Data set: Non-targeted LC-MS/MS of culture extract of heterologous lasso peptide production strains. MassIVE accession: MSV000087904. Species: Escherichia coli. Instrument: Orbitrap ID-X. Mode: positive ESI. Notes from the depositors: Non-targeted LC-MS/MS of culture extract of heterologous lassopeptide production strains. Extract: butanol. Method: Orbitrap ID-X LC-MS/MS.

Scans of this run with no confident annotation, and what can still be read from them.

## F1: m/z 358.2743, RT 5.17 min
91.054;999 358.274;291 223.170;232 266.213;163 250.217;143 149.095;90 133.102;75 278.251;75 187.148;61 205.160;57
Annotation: Best ion formula, uncertain: C23H36NO2+.
Peaks:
358.274: precursor
250.217: C16H28NO+
223.170: C14H23O2+
187.148: C14H19+
149.095: C10H13O+
133.102: C10H13+
91.054: C7H7+

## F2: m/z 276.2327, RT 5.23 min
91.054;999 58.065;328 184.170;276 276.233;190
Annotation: Ion C18H30NO+, likely [M]+ of C18H30NO; structure open.
Peaks:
276.233: precursor
184.170: C11H22NO+ loss of C7H8
91.054: C7H7+
58.065: C3H8N+
Candidates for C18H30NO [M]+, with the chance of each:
CC(=O)CCCCCCC[N+](C)(C)Cc1ccccc1 (in silico) 0.15
CCCCCCCC(=O)C[N+](C)(C)Cc1ccccc1 (in silico) 0.04
none of these 0.81

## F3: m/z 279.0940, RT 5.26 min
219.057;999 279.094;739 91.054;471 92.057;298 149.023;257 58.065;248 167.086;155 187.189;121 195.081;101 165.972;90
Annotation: Composition C18H16OP+; not identified further. Some main peaks are unassigned, so the spectrum may be mixed.

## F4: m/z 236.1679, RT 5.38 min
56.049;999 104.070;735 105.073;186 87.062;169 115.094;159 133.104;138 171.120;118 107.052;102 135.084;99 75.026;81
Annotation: Candidate ion formulas, none certain: C11H26NO2S+ 0.62. The first would be C11H25NO2S as [M+H]+. If C11H26NO2S+: assigned ions: 171.120 C10H19S+, 135.084 C6H15OS+, 133.104 C7H17S+, 107.052 C4H11OS+, 104.070 C4H10NO2+, 75.026 C3H7S+, 56.049 C3H6N+.

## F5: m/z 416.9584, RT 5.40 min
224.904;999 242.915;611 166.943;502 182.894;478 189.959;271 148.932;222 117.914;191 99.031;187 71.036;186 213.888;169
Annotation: Likely inorganic or metal-containing ion.

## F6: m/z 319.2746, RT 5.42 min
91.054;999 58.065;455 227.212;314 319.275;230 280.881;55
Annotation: Composition C20H35N2O+; not identified further.
Peaks:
319.275: precursor
227.212: C13H27N2O+ loss of C7H8
91.054: C7H7+
58.065: C3H8N+
Candidates, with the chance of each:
(11-amino-11-oxoundecyl)-benzyl-dimethylazanium, C[N+](C)(CCCCCCCCCCC(N)=O)Cc1ccccc1 as [M]+ 0.28
benzyl-dimethyl-[3-(octylamino)-3-oxopropyl]azanium, CCCCCCCCNC(=O)CC[N+](C)(C)Cc1ccccc1 as [M]+ 0.08
9-(4-benzylpiperazin-1-yl)nonan-1-ol, OCCCCCCCCCN1CCN(Cc2ccccc2)CC1 as [M+H]+ 0.06
none of these 0.58

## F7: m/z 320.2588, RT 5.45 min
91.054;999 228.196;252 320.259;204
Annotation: Ion C20H34NO2+, likely [M]+ of C20H34NO2; structure open.
Peaks:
320.259: precursor
228.196: C13H26NO2+ loss of C7H8
91.054: C7H7+
Candidates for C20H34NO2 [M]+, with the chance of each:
C[N+](C)(CCCCCCCCCCC(=O)O)Cc1ccccc1 (in silico) 0.17
none of these 0.83

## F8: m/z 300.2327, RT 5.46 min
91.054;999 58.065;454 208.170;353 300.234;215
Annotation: Best ion formula, uncertain: C20H30NO+.
Peaks:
300.234: precursor
208.170: C13H22NO+ loss of C7H8
91.054: C7H7+
58.065: C3H8N+

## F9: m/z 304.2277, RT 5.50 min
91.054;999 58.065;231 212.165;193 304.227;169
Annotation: Ion C19H30NO2+, likely [M]+ of C19H30NO2; structure open.
Peaks:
304.227: precursor
212.165: C12H22NO2+ loss of C7H8
91.054: C7H7+
58.065: C3H8N+

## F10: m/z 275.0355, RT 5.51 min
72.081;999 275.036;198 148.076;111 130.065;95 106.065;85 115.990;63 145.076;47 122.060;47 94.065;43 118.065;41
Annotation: Best ion formula, uncertain: C11H13Cl2N2O2+. This ion alone may not settle the call.
Peaks:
275.036: precursor
148.076: C9H10NO+
145.076: C9H9N2+
130.065: C9H8N+
122.060: C7H8NO+
118.065: C8H8N+
115.990: C4H3ClNO+
106.065: C7H8N+
94.065: C6H8N+
72.081: C4H10N+

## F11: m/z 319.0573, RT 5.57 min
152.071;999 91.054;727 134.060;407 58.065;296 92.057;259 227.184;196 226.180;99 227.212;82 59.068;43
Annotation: Candidate ion formulas, none certain: C15H15N2O2S2+ 0.62. The first would be C15H14N2O2S2 as [M+H]+. If C15H15N2O2S2+: peaks explained: 152.071 C8H10NO2+, 134.060 C8H8NO+, 91.054 C7H7+, 58.065 C3H8N+.

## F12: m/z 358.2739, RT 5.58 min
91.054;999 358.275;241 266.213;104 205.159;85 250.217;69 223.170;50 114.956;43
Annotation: Best ion formula, uncertain: C23H36NO2+.
Peaks:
358.275: precursor
250.217: C16H28NO+
205.159: C14H21O+
91.054: C7H7+

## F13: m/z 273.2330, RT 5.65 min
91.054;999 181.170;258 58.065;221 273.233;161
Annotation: Best ion formula, uncertain: C18H29N2+.
Peaks:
273.233: precursor
181.170: C11H21N2+ loss of C7H8
91.054: C7H7+
58.065: C3H8N+

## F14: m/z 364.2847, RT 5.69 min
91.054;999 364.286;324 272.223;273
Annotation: Ion C22H38NO3+, likely [M]+ of C22H38NO3; structure open.
Peaks:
364.286: precursor
91.054: C7H7+
Candidates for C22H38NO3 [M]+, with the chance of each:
C[N+](C)(CCCCCCCCCCCC(O)C(=O)O)Cc1ccccc1 (in silico) 0.15
none of these 0.85

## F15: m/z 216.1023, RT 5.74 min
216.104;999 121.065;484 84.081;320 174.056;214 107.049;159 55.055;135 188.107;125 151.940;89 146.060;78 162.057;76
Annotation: Precursor loses CO to 188.107, C3H6 to 174.056. By mass alone: 107.049 C7H7O+, 84.081 C5H10N+, 55.055 C4H7+. Often a marker: 84.081 (lysine or pipecolate immonium); isomers are possible.

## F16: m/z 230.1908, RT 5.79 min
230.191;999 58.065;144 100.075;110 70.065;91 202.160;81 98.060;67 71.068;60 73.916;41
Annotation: Best ion formula, uncertain: C16H24N+.

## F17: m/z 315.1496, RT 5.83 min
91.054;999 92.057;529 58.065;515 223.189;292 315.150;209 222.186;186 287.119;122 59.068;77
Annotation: By mass alone: 91.054 C7H7+, 58.065 C3H8N+. Often a marker: 91.054 (benzyl or tropylium); isomers are possible.

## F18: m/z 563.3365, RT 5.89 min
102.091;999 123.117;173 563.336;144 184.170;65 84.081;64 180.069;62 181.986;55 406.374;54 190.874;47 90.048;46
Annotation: By mass alone: 123.117 C9H15+, 102.091 C5H12NO+, 84.081 C5H10N+.

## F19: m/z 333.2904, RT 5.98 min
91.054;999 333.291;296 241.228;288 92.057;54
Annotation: Best ion formula, uncertain: C21H37N2O+.
Peaks:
333.291: precursor
91.054: C7H7+
Candidates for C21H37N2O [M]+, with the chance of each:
benzyl-[2-(decylamino)-2-oxoethyl]-dimethylazanium, CCCCCCCCCCNC(=O)C[N+](C)(C)Cc1ccccc1 0.11
none of these 0.89

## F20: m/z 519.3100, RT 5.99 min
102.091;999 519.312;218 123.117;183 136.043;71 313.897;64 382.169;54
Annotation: By mass alone: 123.117 C9H15+, 102.091 C5H12NO+.

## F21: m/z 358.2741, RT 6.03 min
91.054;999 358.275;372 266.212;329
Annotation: Best ion formula, uncertain: C23H36NO2+.
Peaks:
358.275: precursor
266.212: C16H28NO2+ loss of C7H8
91.054: C7H7+

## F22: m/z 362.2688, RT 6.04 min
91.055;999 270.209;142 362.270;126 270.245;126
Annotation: Best ion formula, uncertain: C22H36NO3+.
Peaks:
362.270: precursor
91.055: C7H7+

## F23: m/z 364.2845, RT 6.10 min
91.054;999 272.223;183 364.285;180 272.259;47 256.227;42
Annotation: Ion C22H38NO3+, likely [M]+ of C22H38NO3; structure open.
Peaks:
364.285: precursor
272.259: C16H34NO2+ loss of C6H4O
256.227: C15H30NO2+
91.054: C7H7+
Candidates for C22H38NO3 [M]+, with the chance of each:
C[N+](C)(CCCCCCCCCCCC(O)C(=O)O)Cc1ccccc1 (in silico) 0.15
none of these 0.85

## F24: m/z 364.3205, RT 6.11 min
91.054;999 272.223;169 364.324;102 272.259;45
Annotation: [M]+ of C23H42NO2; a weak lead is benzoxonium chloride, CCCCCCCCCCCC[N+](CCO)(CCO)Cc1ccccc1 or something close to it. Class: Benzene and substituted derivatives.
Peaks:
364.324: precursor
272.259: C16H34NO2+ loss of C7H8
91.054: C7H7+
Candidates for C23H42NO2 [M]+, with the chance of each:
benzoxonium chloride, CCCCCCCCCCCC[N+](CCO)(CCO)Cc1ccccc1 0.59
C[N+](C)(CCCCCCCCCCCCC(O)CO)Cc1ccccc1 (in silico) 0.06
none of these 0.35

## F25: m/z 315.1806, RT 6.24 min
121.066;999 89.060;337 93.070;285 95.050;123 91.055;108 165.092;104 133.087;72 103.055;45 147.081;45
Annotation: [M+H]+ of C16H26O6; best candidate, uncertain: 2-[2-[2-[2-(2-phenoxyethoxy)ethoxy]ethoxy]ethoxy]ethanol, OCCOCCOCCOCCOCCOc1ccccc1. Class: Phenol ethers.
Peaks:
133.087: C6H13O3+
121.066: C8H9O+
103.055: C8H7+
95.050: C6H7O+
93.070: C7H9+
91.055: C7H7+
89.060: C4H9O2+
Candidates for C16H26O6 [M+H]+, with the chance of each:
2-[2-[2-[2-(2-phenoxyethoxy)ethoxy]ethoxy]ethoxy]ethanol, OCCOCCOCCOCCOCCOc1ccccc1 0.69
none of these 0.31

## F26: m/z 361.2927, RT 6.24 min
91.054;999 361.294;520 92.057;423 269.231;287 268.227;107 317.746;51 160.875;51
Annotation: Composition C23H38NO2+; not identified further. Class: Benzene and substituted derivatives. What was isolated is the M+1 isotope of that ion.

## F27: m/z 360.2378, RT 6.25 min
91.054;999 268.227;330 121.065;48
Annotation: Candidate ion formulas, none certain: C18H34NO6+ 0.53. If C18H34NO6+: fragments: 268.227 C16H30NO2+, 121.065 C8H9O+, 91.054 C7H7+.

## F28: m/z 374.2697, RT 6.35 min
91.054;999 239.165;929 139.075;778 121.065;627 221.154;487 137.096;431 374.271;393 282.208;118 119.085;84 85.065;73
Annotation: Best ion formula, uncertain: C23H36NO3+.
Peaks:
374.271: precursor
221.154: C14H21O2+
139.075: C8H11O2+
137.096: C9H13O+
121.065: C8H9O+
119.085: C9H11+
91.054: C7H7+
85.065: C5H9O+

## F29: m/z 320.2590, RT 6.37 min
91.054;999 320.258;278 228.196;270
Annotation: Ion C20H34NO2+, likely [M]+ of C20H34NO2; structure open. Class: Benzene and substituted derivatives.
Peaks:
320.258: precursor
228.196: C13H26NO2+ loss of C7H8
91.054: C7H7+
Candidates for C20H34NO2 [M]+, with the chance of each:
C[N+](C)(CCCCCCCCCCC(=O)O)Cc1ccccc1 (in silico) 0.17
none of these 0.83

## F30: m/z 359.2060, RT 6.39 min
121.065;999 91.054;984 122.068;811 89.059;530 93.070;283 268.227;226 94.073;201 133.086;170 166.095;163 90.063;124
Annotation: Best ion formula, uncertain: C18H31O7+. This scan alone may not settle the call.
Peaks:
133.086: C6H13O3+
121.065: C8H9O+
93.070: C7H9+
91.054: C7H7+
89.059: C4H9O2+
Candidates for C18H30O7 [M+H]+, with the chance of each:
OCCOCCOCCOCCOCCOCCOc1ccccc1 0.22
OCCOCCOCCOCCOCCOCC(O)c1ccccc1 0.03
none of these 0.75

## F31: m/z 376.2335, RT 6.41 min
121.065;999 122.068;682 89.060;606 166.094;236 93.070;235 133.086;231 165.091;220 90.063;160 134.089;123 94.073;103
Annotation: [M+NH4]+ of C18H30O7; best candidate, uncertain: OCCOCCOCCOCCOCCOCCOc1ccccc1. Class: Phenol ethers.
Peaks:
165.091: C10H13O2+
133.086: C6H13O3+
121.065: C8H9O+
93.070: C7H9+
89.060: C4H9O2+
Candidates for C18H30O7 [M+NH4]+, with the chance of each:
OCCOCCOCCOCCOCCOCCOc1ccccc1 0.50
none of these 0.50

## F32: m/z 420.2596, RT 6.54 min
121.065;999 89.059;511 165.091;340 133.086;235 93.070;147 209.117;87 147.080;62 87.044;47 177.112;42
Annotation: [M+NH4]+ of C20H34O8, probably OCCOCCOCCOCCOCCOCCOCCOc1ccccc1.
Peaks:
209.117: C12H17O3+
177.112: C8H17O4+
165.091: C10H13O2+
147.080: C10H11O+
133.086: C6H13O3+
121.065: C8H9O+
93.070: C7H9+
89.059: C4H9O2+
87.044: C4H7O2+
Candidates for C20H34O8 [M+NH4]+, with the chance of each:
OCCOCCOCCOCCOCCOCCOCCOc1ccccc1 0.78
none of these 0.22

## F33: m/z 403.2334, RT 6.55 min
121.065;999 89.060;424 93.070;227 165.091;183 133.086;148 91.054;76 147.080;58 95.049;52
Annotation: [M+H]+ of C20H34O8, probably OCCOCCOCCOCCOCCOCCOCCOc1ccccc1. Class: Phenol ethers.
Peaks:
165.091: C10H13O2+
147.080: C10H11O+
133.086: C6H13O3+
121.065: C8H9O+
95.049: C6H7O+
93.070: C7H9+
91.054: C7H7+
89.060: C4H9O2+
Candidates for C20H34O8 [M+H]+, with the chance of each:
OCCOCCOCCOCCOCCOCCOCCOc1ccccc1 0.71
none of these 0.29

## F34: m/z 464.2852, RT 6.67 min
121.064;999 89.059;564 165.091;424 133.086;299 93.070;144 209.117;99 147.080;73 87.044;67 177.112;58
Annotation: [M+NH4]+ of C22H38O9; best candidate, uncertain: OCCOCCOCCOCCOCCOCCOCCOCCOc1ccccc1. Class: Phenol ethers.
Peaks:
209.117: C12H17O3+
177.112: C8H17O4+
165.091: C10H13O2+
147.080: C10H11O+
133.086: C6H13O3+
121.064: C8H9O+
93.070: C7H9+
89.059: C4H9O2+
87.044: C4H7O2+
Candidates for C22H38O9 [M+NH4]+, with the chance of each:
OCCOCCOCCOCCOCCOCCOCCOCCOc1ccccc1 0.68
none of these 0.32
